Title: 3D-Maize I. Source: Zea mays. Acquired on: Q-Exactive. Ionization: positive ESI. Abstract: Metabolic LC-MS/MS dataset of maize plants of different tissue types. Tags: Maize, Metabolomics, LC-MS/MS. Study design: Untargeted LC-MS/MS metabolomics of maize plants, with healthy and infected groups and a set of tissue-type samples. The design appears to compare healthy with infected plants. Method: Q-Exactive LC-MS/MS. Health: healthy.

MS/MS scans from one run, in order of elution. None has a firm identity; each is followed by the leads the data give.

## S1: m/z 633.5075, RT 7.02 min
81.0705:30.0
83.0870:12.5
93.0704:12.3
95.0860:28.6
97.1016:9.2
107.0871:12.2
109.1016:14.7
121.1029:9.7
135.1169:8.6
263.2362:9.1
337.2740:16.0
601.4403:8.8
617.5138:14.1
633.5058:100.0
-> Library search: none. No formula scored well. Low-mass fragments fit 135.1169 C10H15+, 109.1016 C8H13+, 97.1016 C7H13+, 95.0860 C7H11+, 93.0704 C7H9+, 81.0705 C6H9+.

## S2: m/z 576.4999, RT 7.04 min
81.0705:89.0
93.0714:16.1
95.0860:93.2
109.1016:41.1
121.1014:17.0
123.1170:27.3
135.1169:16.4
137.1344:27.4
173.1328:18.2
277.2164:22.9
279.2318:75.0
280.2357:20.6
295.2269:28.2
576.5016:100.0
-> Likely formula C36H62O4 ([M+NH4]+, ion C36H66NO4+). This scan alone may not settle the call. (p = 0.89).
Candidates for C36H62O4 [M+NH4]+, with the chance of each: 0.12 CCCCCC=CCC=CCCCCCCCC(=O)OC(C=CC=CCCCCCCCC(=O)O)CCCCC; 0.08 CCCCCC=CCC=CCCCCCCCC(=O)OC(CC=CCC=CCCCCCCCC(=O)O)CCC; 0.05 FAHFA 18:2/18:2, CCCCCC=CCC=CCCCCCCCC(=O)OC(C=CCC=CCCCCC)CCCCCCC(=O)O; 0.75 none of these
Annotated peaks: 576.5016 C36H66NO4+ (precursor); 295.2269 C18H31O3+; 279.2318 C18H31O2+; 277.2164 C18H29O2+; 173.1328 C13H17+; 135.1169 C10H15+; 109.1016 C8H13+; 95.0860 C7H11+; 81.0705 C6H9+

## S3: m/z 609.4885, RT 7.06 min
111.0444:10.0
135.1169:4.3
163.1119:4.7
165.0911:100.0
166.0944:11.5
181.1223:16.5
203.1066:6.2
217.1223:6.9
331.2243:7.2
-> Tentative composition C40H65O4+. This scan alone may not settle the call. (p = 0.88).
Annotated peaks: 217.1223 C14H17O2+; 203.1066 C13H15O2+; 181.1223 C11H17O2+; 165.0911 C10H13O2+; 163.1119 C11H15O+; 135.1169 C10H15+; 111.0444 C6H7O2+

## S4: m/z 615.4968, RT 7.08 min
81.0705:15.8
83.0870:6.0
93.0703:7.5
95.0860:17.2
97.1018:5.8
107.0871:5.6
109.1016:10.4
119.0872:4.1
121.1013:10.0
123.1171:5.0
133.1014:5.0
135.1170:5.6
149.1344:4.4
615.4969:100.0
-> Tentative composition C39H67O5+. (p = 0.68).
Annotated peaks: 615.4969 C39H67O5+ (precursor); 135.1170 C10H15+; 133.1014 C10H13+; 109.1016 C8H13+; 97.1018 C7H13+; 95.0860 C7H11+; 93.0703 C7H9+; 81.0705 C6H9+

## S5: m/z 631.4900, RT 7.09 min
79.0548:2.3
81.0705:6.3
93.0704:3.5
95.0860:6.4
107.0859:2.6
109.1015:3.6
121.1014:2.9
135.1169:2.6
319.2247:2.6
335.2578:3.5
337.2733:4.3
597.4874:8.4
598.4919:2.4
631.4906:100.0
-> Tentative composition C37H68NaO6+. This scan alone may not settle the call. (p = 0.78).
Annotated peaks: 631.4906 C37H68NaO6+ (precursor); 319.2247 C18H32NaO3+; 135.1169 C10H15+; 109.1015 C8H13+; 107.0859 C8H11+; 95.0860 C7H11+; 93.0704 C7H9+; 81.0705 C6H9+; 79.0548 C6H7+

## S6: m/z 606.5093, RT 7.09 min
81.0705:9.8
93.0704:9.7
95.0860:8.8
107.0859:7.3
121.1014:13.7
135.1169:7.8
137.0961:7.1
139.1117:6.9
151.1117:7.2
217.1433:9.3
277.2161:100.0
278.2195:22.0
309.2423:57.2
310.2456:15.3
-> Likely formula C37H64O5 ([M+NH4]+, ion C37H68NO5+). Class: Glycerolipids. (p = 0.81).
Annotated peaks: 309.2423 C19H33O3+; 277.2161 C18H29O2+; 217.1433 C11H21O4+; 151.1117 C10H15O+; 139.1117 C9H15O+; 137.0961 C9H13O+; 135.1169 C10H15+; 107.0859 C8H11+; 95.0860 C7H11+; 93.0704 C7H9+; 81.0705 C6H9+

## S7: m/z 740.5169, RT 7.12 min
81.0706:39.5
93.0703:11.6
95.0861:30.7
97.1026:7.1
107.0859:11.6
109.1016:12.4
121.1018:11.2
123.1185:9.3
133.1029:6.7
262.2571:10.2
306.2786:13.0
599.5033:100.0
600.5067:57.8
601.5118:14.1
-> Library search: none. No formula scored well. Low-mass fragments fit 109.1016 C8H13+, 107.0859 C8H11+, 95.0861 C7H11+, 93.0703 C7H9+, 81.0706 C6H9+.

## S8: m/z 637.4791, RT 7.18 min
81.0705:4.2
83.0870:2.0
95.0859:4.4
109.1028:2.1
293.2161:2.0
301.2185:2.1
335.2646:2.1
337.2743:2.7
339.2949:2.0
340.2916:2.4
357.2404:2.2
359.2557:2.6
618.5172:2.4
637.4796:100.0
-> Tentative composition C39H66NaO5+.

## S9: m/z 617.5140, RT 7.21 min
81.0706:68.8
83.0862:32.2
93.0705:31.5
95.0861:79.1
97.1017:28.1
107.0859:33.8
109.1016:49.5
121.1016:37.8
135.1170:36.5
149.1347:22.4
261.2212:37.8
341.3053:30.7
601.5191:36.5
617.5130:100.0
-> Tentative composition C39H69O5+. (p = 0.70).
Annotated peaks: 617.5130 C39H69O5+ (precursor); 341.3053 C21H41O3+; 261.2212 C18H29O+; 135.1170 C10H15+; 109.1016 C8H13+; 107.0859 C8H11+; 97.1017 C7H13+; 95.0861 C7H11+; 93.0705 C7H9+; 83.0862 C6H11+; 81.0706 C6H9+

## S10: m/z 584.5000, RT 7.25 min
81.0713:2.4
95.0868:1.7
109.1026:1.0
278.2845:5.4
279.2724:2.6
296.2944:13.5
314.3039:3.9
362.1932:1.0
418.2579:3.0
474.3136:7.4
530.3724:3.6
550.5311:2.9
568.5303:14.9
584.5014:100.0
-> Ion formula C36H67NNaO3+; adduct and structure open. This ion alone may not settle the call.

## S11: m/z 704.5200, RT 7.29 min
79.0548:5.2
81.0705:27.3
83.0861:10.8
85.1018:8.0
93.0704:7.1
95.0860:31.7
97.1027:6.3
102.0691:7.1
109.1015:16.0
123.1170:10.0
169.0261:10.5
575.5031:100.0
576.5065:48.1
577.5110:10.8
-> Likely formula C38H71O8P ([M+NH4]+, ion C38H75NO8P+). Class: Glycerophospholipids. (p = 0.96).
Candidates for C38H71O8P [M+NH4]+, with the chance of each: 0.30 CCCCCC=CCC=CCCCCCCCC(=O)OC(COC(=O)CCCCCCCCCCCCCCC)COP(=O)(O)OC; 0.04 CCCCCC=CCC=CCCCCCCCC(=O)OCC(COP(=O)(O)OC)OC(=O)CCCCCCCCCCCCCCC (in silico); 0.66 none of these
Annotated peaks: 575.5031 C37H67O4+; 169.0261 C4H10O5P+; 109.1015 C8H13+; 95.0860 C7H11+; 93.0704 C7H9+; 85.1018 C6H13+; 83.0861 C6H11+; 81.0705 C6H9+; 79.0548 C6H7+

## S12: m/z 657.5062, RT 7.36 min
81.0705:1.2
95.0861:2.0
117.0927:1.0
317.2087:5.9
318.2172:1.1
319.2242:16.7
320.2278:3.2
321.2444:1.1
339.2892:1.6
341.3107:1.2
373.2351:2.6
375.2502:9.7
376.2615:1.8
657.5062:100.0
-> Likely formula C39H70O6 ([M+Na]+, ion C39H70NaO6+). Class: Glycerolipids. (p = 0.95).
Annotated peaks: 657.5062 C39H70NaO6+ (precursor); 376.2615 C23H36O4+•; 375.2502 C21H36NaO4+; 373.2351 C21H34NaO4+; 321.2444 C20H33O3+; 319.2242 C18H32NaO3+; 317.2087 C18H30NaO3+; 95.0861 C7H11+; 81.0705 C6H9+

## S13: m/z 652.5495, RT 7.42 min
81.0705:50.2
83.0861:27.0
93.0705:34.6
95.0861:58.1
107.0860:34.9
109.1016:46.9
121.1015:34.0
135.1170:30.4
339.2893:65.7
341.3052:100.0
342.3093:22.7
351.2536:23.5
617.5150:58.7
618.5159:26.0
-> Likely formula C39H70O6 ([M+NH4]+, ion C39H74NO6+). Class: Glycerolipids. (p = 0.98).
Annotated peaks: 617.5150 C39H69O5+ (H2O + NH3 lost); 351.2536 C21H35O4+; 341.3052 C21H41O3+; 339.2893 C21H39O3+; 135.1170 C10H15+; 109.1016 C8H13+; 107.0860 C8H11+; 95.0861 C7H11+; 93.0705 C7H9+; 83.0861 C6H11+; 81.0705 C6H9+

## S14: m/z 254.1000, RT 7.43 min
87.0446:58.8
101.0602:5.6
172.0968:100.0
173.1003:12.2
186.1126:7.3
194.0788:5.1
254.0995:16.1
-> [M+Na]+ of C10H17NO5; best candidate, uncertain: 2-[acetyl(2-acetyloxyethyl)amino]ethyl acetate, CC(=O)OCCN(CCOC(C)=O)C(C)=O. (p = 0.65).
Candidates for C10H17NO5 [M+Na]+, with the chance of each: 0.65 2-[acetyl(2-acetyloxyethyl)amino]ethyl acetate, CC(=O)OCCN(CCOC(C)=O)C(C)=O; 0.35 none of these
Annotated peaks: 254.0995 C10H17NNaO5+ (precursor); 194.0788 C8H13NNaO3+ (C2H4O2 lost); 186.1126 C9H16NO3+ (CHNaO2 lost); 172.0968 C8H14NO3+ (C2H3NaO2 lost); 101.0602 C5H9O2+; 87.0446 C4H7O2+

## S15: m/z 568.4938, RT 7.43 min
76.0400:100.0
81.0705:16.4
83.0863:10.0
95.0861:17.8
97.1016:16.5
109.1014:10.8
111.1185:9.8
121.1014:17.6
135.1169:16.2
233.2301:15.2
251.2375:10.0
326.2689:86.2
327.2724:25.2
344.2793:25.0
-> Tentatively CC(C)CCCCCCCCCCCC(=O)OC(CCCCCCCCCCCC(C)C)CC(=O)NCC(=O)O or a related isomer (C34H65NO5, [M+H]+). Class: Carboxylic acids and derivatives. (p = 0.53).
Candidates for C34H65NO5 [M+H]+, with the chance of each: 0.53 CC(C)CCCCCCCCCCCC(=O)OC(CCCCCCCCCCCC(C)C)CC(=O)NCC(=O)O; 0.05 CCCCCCCCCCCCCCC(CC(=O)NCC(=O)O)OC(=O)CCCCCCCCCCCC(C)C; 0.42 none of these
Annotated peaks: 344.2793 C19H38NO4+; 326.2689 C19H36NO3+; 251.2375 C17H31O+; 135.1169 C10H15+; 109.1014 C8H13+; 97.1016 C7H13+; 95.0861 C7H11+; 83.0863 C6H11+; 81.0705 C6H9+; 76.0400 C2H6NO2+

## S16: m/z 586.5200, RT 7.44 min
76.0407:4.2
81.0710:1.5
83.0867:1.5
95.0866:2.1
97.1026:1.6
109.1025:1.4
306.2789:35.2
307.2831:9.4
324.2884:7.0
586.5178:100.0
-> Likely formula C38H67NO3 ([M+H]+, ion C38H68NO3+). Class: Fatty Acyls. This scan alone may not settle the call. (p = 0.86).
Candidates for C38H67NO3 [M+H]+, with the chance of each: 0.14 CCCCCC=CCC=CCCCCCCCC(=O)NCCOC(=O)CCCCCCCC=CCC=CCCCCC (in silico); 0.11 CCCCCC=CCC=CCCCCCCCC(=O)N(CCO)C(=O)CCCCCCCC=CCC=CCCCCC; 0.75 none of these
Annotated peaks: 586.5178 C38H68NO3+ (precursor); 306.2789 C20H36NO+; 95.0866 C7H11+; 83.0867 C6H11+; 81.0710 C6H9+

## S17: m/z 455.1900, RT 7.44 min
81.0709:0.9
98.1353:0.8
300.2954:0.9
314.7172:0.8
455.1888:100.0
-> Tentative composition C20H32NaO10+. This ion alone may not settle the call.

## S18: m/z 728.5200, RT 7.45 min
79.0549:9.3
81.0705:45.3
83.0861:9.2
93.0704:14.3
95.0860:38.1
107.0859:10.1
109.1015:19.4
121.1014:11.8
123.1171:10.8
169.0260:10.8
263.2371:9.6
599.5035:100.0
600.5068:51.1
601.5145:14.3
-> Likely CCCCCC=CCC=CCCCCCCCC(=O)OCC(COP(=O)(O)OC)OC(=O)CCCCCCCC=CCC=CCCCCC or a close isomer (C40H71O8P, [M+NH4]+). (p = 0.72).
Candidates for C40H71O8P [M+NH4]+, with the chance of each: 0.72 CCCCCC=CCC=CCCCCCCCC(=O)OCC(COP(=O)(O)OC)OC(=O)CCCCCCCC=CCC=CCCCCC; 0.03 CCC=CCC=CCC=CCCCCCCCCCC(=O)OC(COC(=O)CCCCCCCC=CCCCCCC)COP(=O)(O)OC; 0.25 none of these
Annotated peaks: 599.5035 C39H67O4+; 263.2371 C18H31O+; 169.0260 C4H10O5P+; 109.1015 C8H13+; 107.0859 C8H11+; 95.0860 C7H11+; 93.0704 C7H9+; 83.0861 C6H11+; 81.0705 C6H9+; 79.0549 C6H7+

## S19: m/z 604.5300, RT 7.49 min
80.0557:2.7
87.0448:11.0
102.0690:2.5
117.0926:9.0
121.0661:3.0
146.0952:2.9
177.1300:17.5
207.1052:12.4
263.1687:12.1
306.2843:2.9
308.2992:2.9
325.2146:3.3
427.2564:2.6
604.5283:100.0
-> Ion formula C36H71NNaO4+; adduct and structure open. This ion alone may not settle the call.

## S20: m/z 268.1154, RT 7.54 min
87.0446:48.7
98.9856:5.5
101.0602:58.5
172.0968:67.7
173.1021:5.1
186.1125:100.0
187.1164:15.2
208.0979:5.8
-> Likely formula C11H19NO5 ([M+Na]+, ion C11H19NNaO5+). This ion alone may not settle the call. (p = 0.84).
Annotated peaks: 208.0979 C11H14NO3+ (H5NaO2 lost); 186.1125 C9H16NO3+ (C2H3NaO2 lost); 172.0968 C8H14NO3+ (C3H5NaO2 lost); 101.0602 C5H9O2+; 87.0446 C4H7O2+

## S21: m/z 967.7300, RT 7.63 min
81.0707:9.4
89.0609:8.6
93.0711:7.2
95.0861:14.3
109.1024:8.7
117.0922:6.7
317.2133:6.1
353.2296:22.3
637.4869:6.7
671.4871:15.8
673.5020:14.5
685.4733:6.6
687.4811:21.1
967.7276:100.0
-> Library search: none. No formula scored well. Low-mass fragments fit 95.0861 C7H11+, 81.0707 C6H9+.

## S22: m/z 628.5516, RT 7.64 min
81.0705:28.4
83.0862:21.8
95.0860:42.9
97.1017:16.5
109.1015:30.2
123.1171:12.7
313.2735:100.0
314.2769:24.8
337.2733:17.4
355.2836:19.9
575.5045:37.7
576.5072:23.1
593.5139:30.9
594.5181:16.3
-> Likely formula C37H70O6 ([M+NH4]+, ion C37H74NO6+). (p = 0.96).
Annotated peaks: 593.5139 C37H69O5+ (H2O + NH3 lost); 575.5045 C37H67O4+ (2 H2O + NH3 lost); 355.2836 C21H39O4+; 337.2733 C21H37O3+; 313.2735 C19H37O3+; 109.1015 C8H13+; 97.1017 C7H13+; 95.0860 C7H11+; 83.0862 C6H11+; 81.0705 C6H9+

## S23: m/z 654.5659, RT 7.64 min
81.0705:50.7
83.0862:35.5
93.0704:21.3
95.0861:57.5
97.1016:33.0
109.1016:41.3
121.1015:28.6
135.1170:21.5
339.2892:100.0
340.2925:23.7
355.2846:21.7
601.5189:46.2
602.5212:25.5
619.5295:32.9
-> Tentative composition C39H76NO6+.
Annotated peaks: 619.5295 C39H71O5+ (H2O + NH3 lost); 601.5189 C39H69O4+ (2 H2O + NH3 lost); 355.2846 C21H39O4+; 339.2892 C21H39O3+; 135.1170 C10H15+; 109.1016 C8H13+; 97.1016 C7H13+; 95.0861 C7H11+; 93.0704 C7H9+; 83.0862 C6H11+; 81.0705 C6H9+

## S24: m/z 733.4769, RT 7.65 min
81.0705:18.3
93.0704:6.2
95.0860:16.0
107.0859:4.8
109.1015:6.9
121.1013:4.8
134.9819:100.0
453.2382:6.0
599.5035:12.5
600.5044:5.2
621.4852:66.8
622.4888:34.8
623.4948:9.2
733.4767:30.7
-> Tentatively CCCCCC=CCC=CCCCCCCCC(=O)OCC(COP(=O)(O)OC)OC(=O)CCCCCCCC=CCC=CCCCCC or a related isomer (C40H71O8P, [M+Na]+). (p = 0.61).
Candidates for C40H71O8P [M+Na]+, with the chance of each: 0.61 CCCCCC=CCC=CCCCCCCCC(=O)OCC(COP(=O)(O)OC)OC(=O)CCCCCCCC=CCC=CCCCCC; 0.04 CCC=CCC=CCC=CCCCCCCCCCC(=O)OC(COC(=O)CCCCCCCC=CCCCCCC)COP(=O)(O)OC; 0.35 none of these
Annotated peaks: 733.4767 C40H71NaO8P+ (precursor); 453.2382 C22H39NaO6P+; 134.9819 CH5NaO4P+; 109.1015 C8H13+; 107.0859 C8H11+; 95.0860 C7H11+; 93.0704 C7H9+; 81.0705 C6H9+

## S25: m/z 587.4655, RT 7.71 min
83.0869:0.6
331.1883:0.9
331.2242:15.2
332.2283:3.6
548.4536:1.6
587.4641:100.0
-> Tentative composition C35H64NaO5+. (p = 0.81).
Annotated peaks: 587.4641 C35H64NaO5+ (precursor); 331.2242 C19H32NaO3+; 331.1883 C18H28NaO4+

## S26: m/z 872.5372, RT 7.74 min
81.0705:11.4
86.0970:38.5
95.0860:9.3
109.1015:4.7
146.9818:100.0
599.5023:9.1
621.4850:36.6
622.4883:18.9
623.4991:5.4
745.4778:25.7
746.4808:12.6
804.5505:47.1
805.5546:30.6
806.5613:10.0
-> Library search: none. No formula scored well. Low-mass fragments fit 95.0860 C7H11+, 86.0970 C5H12N+, 81.0705 C6H9+.

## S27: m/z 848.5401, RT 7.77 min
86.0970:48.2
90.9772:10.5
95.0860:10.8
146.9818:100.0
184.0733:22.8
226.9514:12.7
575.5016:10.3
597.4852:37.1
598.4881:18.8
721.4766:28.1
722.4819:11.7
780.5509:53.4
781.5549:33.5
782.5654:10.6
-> Tentative composition C45H80NNaO10P+. This ion alone may not settle the call. (p = 0.83).
Annotated peaks: 575.5016 C35H68NaO4+; 146.9818 C2H5NaO4P+; 95.0860 C7H11+; 86.0970 C5H12N+

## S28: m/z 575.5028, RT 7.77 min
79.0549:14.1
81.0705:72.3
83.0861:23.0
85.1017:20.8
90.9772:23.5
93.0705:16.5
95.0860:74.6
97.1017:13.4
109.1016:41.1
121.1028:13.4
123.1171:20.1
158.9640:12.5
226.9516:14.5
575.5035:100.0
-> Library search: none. Formula candidates: C37H67O4+ 0.72. Top candidate: [M+H]+ of C37H66O4. If C37H67O4+: fragments: 109.1016 C8H13+, 97.1017 C7H13+, 95.0860 C7H11+, 93.0705 C7H9+, 85.1017 C6H13+, 83.0861 C6H11+, 81.0705 C6H9+, 79.0549 C6H7+.

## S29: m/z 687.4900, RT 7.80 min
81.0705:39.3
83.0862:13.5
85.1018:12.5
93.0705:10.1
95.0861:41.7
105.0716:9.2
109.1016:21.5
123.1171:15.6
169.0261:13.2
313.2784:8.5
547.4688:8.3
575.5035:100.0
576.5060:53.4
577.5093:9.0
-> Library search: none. No formula scored well. Low-mass fragments fit 109.1016 C8H13+, 95.0861 C7H11+, 93.0705 C7H9+, 85.1018 C6H13+, 83.0862 C6H11+, 81.0705 C6H9+.
